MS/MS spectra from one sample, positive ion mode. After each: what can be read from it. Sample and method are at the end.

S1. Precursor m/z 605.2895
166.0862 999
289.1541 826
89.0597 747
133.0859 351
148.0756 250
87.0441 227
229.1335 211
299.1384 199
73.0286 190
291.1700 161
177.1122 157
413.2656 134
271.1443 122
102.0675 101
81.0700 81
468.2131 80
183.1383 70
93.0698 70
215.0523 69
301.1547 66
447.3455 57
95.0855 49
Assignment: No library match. Formula: undetermined. Low-mass fragments fit 93.0698 C7H9+, 89.0597 C4H9O2+, 87.0441 C4H7O2+, 81.0700 C6H9+, 73.0286 C3H5O2+. Commonly read as 89.0597 (polyethylene glycol unit), though other structures fit. Observed at 4.8 min.

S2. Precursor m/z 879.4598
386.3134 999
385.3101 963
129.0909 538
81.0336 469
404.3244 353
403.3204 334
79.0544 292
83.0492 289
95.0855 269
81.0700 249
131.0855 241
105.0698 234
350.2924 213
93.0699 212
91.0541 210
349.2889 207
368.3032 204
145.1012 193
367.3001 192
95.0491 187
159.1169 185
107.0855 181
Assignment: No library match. Formula: undetermined. Low-mass fragments fit 159.1169 C12H15+, 145.1012 C11H13+, 131.0855 C10H11+, 129.0909 C7H13O2+, 107.0855 C8H11+, 105.0698 C8H9+, 95.0855 C7H11+, 95.0491 C6H7O+, 93.0699 C7H9+, 91.0541 C7H7+, 83.0492 C5H7O+, 81.0700 C6H9+, 81.0336 C5H5O+, 79.0544 C6H7+. Commonly read as 91.0541 (benzyl or tropylium), though other structures fit. Observed at 4.8 min.

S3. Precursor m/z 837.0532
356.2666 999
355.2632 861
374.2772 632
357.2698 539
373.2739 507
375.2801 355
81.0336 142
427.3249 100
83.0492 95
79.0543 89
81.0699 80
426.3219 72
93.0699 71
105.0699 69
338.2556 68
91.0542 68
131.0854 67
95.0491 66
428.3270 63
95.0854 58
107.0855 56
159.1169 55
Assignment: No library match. Formula: undetermined. Low-mass fragments fit 159.1169 C12H15+, 131.0854 C10H11+, 107.0855 C8H11+, 105.0699 C8H9+, 95.0854 C7H11+, 95.0491 C6H7O+, 93.0699 C7H9+, 91.0542 C7H7+, 83.0492 C5H7O+, 81.0699 C6H9+, 81.0336 C5H5O+, 79.0543 C6H7+. Observed at 4.9 min.

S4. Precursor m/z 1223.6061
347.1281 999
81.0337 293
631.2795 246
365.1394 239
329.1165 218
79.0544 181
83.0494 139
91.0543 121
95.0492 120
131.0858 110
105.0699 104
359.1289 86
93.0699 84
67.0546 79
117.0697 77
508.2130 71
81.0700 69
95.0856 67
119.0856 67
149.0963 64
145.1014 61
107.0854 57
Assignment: Ion formula probably C58H95O27+. Observed at 5.1 min.
Annotated peaks: 365.1394 C22H21O5+; 359.1289 C23H19O4+; 347.1281 C22H19O4+; 329.1165 C22H17O3+; 149.0963 C10H13O+; 145.1014 C11H13+; 131.0858 C10H11+; 119.0856 C9H11+; 117.0697 C9H9+; 107.0854 C8H11+; 105.0699 C8H9+; 95.0856 C7H11+; 95.0492 C6H7O+; 93.0699 C7H9+; 91.0543 C7H7+; 83.0494 C5H7O+; 81.0700 C6H9+; 81.0337 C5H5O+; 79.0544 C6H7+; 67.0546 C5H7+

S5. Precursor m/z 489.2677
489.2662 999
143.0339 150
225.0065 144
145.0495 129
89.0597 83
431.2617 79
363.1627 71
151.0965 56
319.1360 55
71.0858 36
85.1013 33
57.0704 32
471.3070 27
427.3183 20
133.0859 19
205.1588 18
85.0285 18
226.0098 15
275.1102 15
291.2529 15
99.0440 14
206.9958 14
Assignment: C22H42NaO10+; most likely C22H42O10 as [M+Na]+. No structure assigned. Observed at 5.2 min.
Annotated peaks: 489.2662 C22H42NaO10+ (precursor); 363.1627 C14H28NaO9+; 319.1360 C12H24NaO8+; 291.2529 C16H35O4+; 275.1102 C10H20NaO7+; 205.1588 C14H21O+; 151.0965 C6H15O4+; 145.0495 C6H9O4+; 143.0339 C6H7O4+; 99.0440 C5H7O2+; 89.0597 C4H9O2+; 85.1013 C6H13+; 85.0285 C4H5O2+; 71.0858 C5H11+; 57.0704 C4H9+
Ranked candidates for C22H42O10 [M+Na]+: CCCCCCCC(=O)OCCOCCOCCOCCOCCOCCOCC(=O)O, p=11%; CCCCC(CC)C(=O)OCCOCCOCCOCCOCCOCCOCC(=O)O, p=10%; other, p=79%

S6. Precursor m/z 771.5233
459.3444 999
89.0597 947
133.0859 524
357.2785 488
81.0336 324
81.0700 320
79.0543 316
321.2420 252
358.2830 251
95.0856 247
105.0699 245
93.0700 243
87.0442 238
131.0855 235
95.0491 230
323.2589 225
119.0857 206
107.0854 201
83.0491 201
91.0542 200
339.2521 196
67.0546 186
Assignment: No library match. Formula: undetermined. Low-mass fragments fit 131.0855 C10H11+, 119.0857 C9H11+, 107.0854 C8H11+, 105.0699 C8H9+, 95.0856 C7H11+, 95.0491 C6H7O+, 93.0700 C7H9+, 91.0542 C7H7+, 89.0597 C4H9O2+, 87.0442 C4H7O2+, 83.0491 C5H7O+, 81.0700 C6H9+, 81.0336 C5H5O+, 79.0543 C6H7+, 67.0546 C5H7+. Commonly read as 91.0542 (benzyl or tropylium), 89.0597 (polyethylene glycol unit), though other structures fit. Observed at 5.6 min.

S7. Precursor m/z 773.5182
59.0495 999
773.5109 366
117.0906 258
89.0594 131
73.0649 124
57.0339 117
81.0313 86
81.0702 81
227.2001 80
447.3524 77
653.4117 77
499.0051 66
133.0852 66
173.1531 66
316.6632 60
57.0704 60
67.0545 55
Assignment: C40H78KO11+; most likely C40H78O11 as [M+K]+. No structure assigned. Class: Glycerolipids. This ion alone may not settle the call. Observed at 9.4 min.
Annotated peaks: 773.5109 C40H78KO11+ (precursor); 227.2001 C14H27O2+; 173.1531 C10H21O2+; 117.0906 C6H13O2+; 81.0702 C6H9+; 73.0649 C4H9O+; 67.0545 C5H7+; 59.0495 C3H7O+; 57.0704 C4H9+; 57.0339 C3H5O+

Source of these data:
Organism or sample type: Homo sapiens
MS platform: Q Exactive
Study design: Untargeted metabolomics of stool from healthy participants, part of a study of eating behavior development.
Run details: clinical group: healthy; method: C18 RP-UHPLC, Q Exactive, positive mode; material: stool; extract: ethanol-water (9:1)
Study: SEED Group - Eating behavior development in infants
Keywords: Metabolomics
